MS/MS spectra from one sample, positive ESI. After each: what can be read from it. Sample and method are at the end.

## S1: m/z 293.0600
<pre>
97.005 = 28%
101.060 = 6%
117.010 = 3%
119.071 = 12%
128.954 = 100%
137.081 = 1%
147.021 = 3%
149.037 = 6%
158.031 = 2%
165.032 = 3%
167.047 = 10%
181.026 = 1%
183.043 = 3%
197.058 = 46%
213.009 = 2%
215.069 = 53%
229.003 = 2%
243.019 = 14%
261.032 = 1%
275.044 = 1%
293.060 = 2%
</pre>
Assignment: By mass alone: 101.060 C5H9O2+. tR 2.6 min.

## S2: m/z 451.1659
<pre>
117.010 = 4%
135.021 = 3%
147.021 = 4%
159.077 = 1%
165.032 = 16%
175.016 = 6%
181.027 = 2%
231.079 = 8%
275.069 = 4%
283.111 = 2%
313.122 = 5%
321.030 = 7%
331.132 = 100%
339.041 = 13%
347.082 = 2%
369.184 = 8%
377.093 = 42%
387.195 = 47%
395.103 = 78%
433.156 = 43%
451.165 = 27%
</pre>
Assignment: Formula candidates: C19H33O8P2+, score 0.47. Losses from the precursor: H2O to 433.156, C4H8 to 395.103. tR 3.3 min.

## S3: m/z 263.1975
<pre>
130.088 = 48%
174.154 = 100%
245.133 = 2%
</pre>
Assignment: Best ion formula, uncertain: C12H27N2O4+. Much of the strong signal is not assigned to this ion. tR 2.9 min.

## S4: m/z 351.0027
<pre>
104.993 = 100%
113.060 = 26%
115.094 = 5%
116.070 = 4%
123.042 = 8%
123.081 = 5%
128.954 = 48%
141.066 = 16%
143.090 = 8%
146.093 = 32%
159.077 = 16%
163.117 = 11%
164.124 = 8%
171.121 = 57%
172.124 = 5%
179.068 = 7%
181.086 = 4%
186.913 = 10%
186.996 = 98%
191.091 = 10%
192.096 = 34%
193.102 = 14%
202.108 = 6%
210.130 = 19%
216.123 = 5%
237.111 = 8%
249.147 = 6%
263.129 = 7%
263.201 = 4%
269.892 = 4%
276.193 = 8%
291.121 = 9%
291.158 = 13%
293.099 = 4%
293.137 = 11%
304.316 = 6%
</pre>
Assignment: Reads as salt cluster ion (C8H12O8Na5+). A better scan would help confirm this. Confidence 0.95. tR 2.9 min.

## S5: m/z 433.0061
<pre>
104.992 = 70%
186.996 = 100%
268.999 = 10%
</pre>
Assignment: Reads as salt cluster ion (C10H15O10Na6+). Confidence 0.87. tR 2.7 min.

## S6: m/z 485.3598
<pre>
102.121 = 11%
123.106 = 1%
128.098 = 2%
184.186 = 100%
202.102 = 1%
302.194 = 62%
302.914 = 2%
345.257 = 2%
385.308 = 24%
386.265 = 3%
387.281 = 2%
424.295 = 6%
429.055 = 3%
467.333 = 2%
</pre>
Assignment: The ion is C26H49N2O6+. A better scan would help confirm this. tR 3.4 min.

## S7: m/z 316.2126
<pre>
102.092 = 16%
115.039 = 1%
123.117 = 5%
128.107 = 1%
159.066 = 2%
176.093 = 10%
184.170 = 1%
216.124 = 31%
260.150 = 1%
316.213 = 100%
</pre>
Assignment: [M+H]+ of C16H29NO5; best candidate, uncertain: COC(=O)CCC(=O)OCCN1C(C)(C)CC(O)CC1(C)C. Confidence 0.63. tR 3.1 min.
Peak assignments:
- 316.213: C16H30NO5+ (precursor)
- 260.150: C12H22NO5+ (loss of C4H8)
- 216.124: C10H18NO4+
- 184.170: C11H22NO+
- 176.093: C7H14NO4+
- 159.066: C7H11O4+
- 123.117: C9H15+
- 102.092: C5H12NO+
Candidates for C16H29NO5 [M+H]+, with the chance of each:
- COC(=O)CCC(=O)OCCN1C(C)(C)CC(O)CC1(C)C 63%
- C=C(CC(=O)OC)OOCCN1C(C)(C)CC(O)CC1(C)C 6%
- COC(=O)CCC(=O)OCCN1C(C)(C)CCC(O)C1(C)C 3%
- not listed 28%

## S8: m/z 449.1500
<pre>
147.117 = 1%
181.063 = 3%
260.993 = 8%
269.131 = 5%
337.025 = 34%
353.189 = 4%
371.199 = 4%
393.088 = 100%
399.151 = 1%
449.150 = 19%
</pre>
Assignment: Formula candidates: C19H31O8P2+, score 0.29; C24H27NaO5P+, score 0.12. Losses from the precursor: C4H8 to 393.088. tR 3.3 min.

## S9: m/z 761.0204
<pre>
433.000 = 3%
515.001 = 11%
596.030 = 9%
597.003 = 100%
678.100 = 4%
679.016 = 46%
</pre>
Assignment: Reads as salt cluster ion (C18H27O18Na10+). A better scan would help confirm this. Confidence 0.84. tR 2.7 min.

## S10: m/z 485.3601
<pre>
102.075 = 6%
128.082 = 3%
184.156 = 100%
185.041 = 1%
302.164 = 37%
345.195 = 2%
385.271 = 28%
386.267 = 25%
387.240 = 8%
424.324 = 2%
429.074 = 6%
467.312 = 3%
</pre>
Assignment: The ion is C26H49N2O6+. A better scan would help confirm this. tR 3.2 min.

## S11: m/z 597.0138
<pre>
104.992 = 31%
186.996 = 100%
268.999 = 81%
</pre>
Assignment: Reads as salt cluster ion (C14H21O14Na8+). Confidence 0.94. tR 2.8 min.

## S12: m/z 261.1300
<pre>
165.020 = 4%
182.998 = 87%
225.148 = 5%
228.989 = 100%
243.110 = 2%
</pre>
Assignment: Best ion formula, uncertain: C10H22NaO6+. This ion alone may not settle the call. Much of the strong signal is not assigned to this ion. tR 2.6 min.

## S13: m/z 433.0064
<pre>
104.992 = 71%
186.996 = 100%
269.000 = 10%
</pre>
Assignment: Reads as salt cluster ion (C10H15O10Na6+). Confidence 0.87. tR 2.8 min.

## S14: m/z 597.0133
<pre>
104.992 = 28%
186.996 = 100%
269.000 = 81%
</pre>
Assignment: Reads as salt cluster ion (C14H21O14Na8+). Confidence 0.94. tR 2.7 min.

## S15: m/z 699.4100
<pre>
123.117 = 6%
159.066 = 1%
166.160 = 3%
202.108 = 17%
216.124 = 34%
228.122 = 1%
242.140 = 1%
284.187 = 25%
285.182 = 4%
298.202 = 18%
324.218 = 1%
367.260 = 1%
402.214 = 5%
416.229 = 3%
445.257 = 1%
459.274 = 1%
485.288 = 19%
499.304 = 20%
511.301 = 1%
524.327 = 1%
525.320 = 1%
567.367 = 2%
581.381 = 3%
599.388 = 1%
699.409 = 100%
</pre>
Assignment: By mass alone: 166.160 C11H20N+, 123.117 C9H15+. tR 3.2 min.

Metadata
Sample origin: Homo sapiens
Instrument: LTQ Velos ETD
Run details: clinical group: reference population, no known metabolic disease; method: LC-MS/MS lipidomics, positive mode; material: cerebrospinal fluid
Project: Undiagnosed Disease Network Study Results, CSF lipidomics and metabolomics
